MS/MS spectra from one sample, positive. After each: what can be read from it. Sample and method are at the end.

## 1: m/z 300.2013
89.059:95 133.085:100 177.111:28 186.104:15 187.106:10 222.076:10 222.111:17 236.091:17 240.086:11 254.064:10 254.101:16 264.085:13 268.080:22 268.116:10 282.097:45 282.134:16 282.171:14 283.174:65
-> [M+NH4]+ of C12H26O7; a weak lead is Hexaethylene glycol, OCCOCCOCCOCCOCCOCCO or something close to it. A better scan would help confirm this. Retention 2.6 min.
Annotated peaks: 89.059 C4H9O2+ | 133.085 C6H13O3+ | 283.174 C12H27O7+
Possible structures for C12H26O7 [M+NH4]+ (probability): Hexaethylene glycol, OCCOCCOCCOCCOCCOCCO: 24% | not listed: 76%

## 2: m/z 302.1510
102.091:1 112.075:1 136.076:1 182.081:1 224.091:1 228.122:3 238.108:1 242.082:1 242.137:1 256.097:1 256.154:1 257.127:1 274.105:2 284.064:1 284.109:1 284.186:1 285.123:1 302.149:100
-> Neutral losses: NH3 to 285.123, CH3NO to 257.127. By mass alone: 112.075 C6H10NO+, 102.091 C5H12NO+. Retention 2.4 min.

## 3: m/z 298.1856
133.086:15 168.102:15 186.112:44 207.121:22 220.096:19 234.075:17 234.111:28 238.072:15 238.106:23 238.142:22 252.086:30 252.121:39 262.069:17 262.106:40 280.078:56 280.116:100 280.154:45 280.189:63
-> The ion is C12H28NO7+. A better scan would help confirm this. Retention 2.3 min.

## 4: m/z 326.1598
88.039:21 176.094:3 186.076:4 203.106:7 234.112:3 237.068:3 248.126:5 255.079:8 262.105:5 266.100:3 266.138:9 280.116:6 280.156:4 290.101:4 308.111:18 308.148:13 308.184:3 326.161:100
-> Neutral losses: H2O to 308.148, C2H6O to 280.116, C2H4O2 to 266.138. By mass alone: 88.039 C3H6NO2+. Retention 2.5 min.

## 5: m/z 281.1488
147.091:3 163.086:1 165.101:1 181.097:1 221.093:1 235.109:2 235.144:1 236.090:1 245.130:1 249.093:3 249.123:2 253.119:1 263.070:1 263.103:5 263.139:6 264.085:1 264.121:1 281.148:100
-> Tentative composition C14H21N2O4+. Retention 2.5 min.

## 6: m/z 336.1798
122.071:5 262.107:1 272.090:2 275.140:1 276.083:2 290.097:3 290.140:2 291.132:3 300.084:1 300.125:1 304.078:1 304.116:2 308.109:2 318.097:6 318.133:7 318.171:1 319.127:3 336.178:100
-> By mass alone: 122.071 C6H8N3+. Retention 2.4 min.

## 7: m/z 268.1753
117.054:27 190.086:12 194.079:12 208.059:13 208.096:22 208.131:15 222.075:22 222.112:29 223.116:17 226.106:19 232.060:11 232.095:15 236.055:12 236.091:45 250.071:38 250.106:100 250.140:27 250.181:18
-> The ion is C11H26NO6+. A better scan would help confirm this. Retention 2.6 min.

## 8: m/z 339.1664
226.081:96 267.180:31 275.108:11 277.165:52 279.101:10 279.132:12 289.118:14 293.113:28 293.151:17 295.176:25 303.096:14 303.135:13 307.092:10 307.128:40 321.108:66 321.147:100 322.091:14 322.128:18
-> Neutral losses: CO2 to 295.176. Retention 2.5 min.

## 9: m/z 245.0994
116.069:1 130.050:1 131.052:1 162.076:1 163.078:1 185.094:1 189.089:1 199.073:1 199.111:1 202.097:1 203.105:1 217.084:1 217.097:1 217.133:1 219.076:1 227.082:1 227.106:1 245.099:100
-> The ion is C9H18NaO6+. Another ion of the same compound would help confirm this. Retention 2.6 min.

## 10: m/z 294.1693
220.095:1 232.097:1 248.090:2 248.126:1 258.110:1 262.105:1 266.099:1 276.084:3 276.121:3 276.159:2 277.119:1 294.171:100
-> Reads as metal adduct ion. A better scan would help confirm this. Retention 2.3 min.

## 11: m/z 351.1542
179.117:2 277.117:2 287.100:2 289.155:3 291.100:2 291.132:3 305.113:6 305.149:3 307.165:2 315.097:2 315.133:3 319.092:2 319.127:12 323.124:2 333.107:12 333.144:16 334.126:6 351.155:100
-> Tentative composition C17H23N2O6+. Retention 2.4 min.

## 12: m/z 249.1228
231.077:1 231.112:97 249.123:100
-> Ion C13H17N2O3+, likely [M+H]+ of C13H16N2O3; structure open. Retention 2.4 min.
Annotated peaks: 231.112 C13H15N2O2+ | 249.123 precursor
Possible structures for C13H16N2O3 [M+H]+ (probability): COc1ccc(C(O)c2nccn2C)cc1OC: 12% | not listed: 88%

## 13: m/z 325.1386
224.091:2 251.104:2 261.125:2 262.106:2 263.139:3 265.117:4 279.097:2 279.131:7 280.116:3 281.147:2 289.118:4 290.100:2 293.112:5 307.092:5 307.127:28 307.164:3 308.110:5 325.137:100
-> Ion C15H21N2O6+, likely [M+H]+ of C15H20N2O6; structure open. Retention 2.2 min.
Annotated peaks: 224.091 C11H14NO4+ | 262.106 C14H16NO4+ | 265.117 C13H17N2O4+ | 280.116 C14H18NO5+ | 281.147 C14H21N2O4+ | 289.118 C15H17N2O4+ | 290.100 C15H16NO5+ | 293.112 C14H17N2O5+ | 307.127 C15H19N2O5+ | 325.137 precursor

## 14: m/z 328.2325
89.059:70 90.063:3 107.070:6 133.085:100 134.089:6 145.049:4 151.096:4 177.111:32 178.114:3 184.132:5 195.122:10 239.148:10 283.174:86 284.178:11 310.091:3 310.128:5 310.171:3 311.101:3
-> Tentatively CCOCCOCCOCCOCCOCCOCCO (C14H30O7, [M+NH4]+). Likely class: Organooxygen compounds. Retention 2.6 min.
Annotated peaks: 89.059 C4H9O2+ | 107.070 C4H11O3+ | 133.085 C6H13O3+ | 151.096 C6H15O4+ | 177.111 C8H17O4+ | 195.122 C8H19O5+ | 239.148 C10H23O6+ | 283.174 C12H27O7+
Possible structures for C14H30O7 [M+NH4]+ (probability): CCOCCOCCOCCOCCOCCOCCO: 61% | not listed: 39%

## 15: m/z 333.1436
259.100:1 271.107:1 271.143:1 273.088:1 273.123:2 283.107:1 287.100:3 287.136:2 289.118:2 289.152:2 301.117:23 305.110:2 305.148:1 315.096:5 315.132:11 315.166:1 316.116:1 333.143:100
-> Ion C17H21N2O5+, likely [M+H]+ of C17H20N2O5; structure open. Retention 2.5 min.
Annotated peaks: 271.107 C15H15N2O3+ | 273.123 C15H17N2O3+ | 301.117 C16H17N2O4+ | 305.148 C16H21N2O4+ | 315.132 C17H19N2O4+ | 316.116 C17H18NO5+ | 333.143 precursor

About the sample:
Source given for the study: environmental samples
Acquired on: LTQ Orbitrap Elite
Material: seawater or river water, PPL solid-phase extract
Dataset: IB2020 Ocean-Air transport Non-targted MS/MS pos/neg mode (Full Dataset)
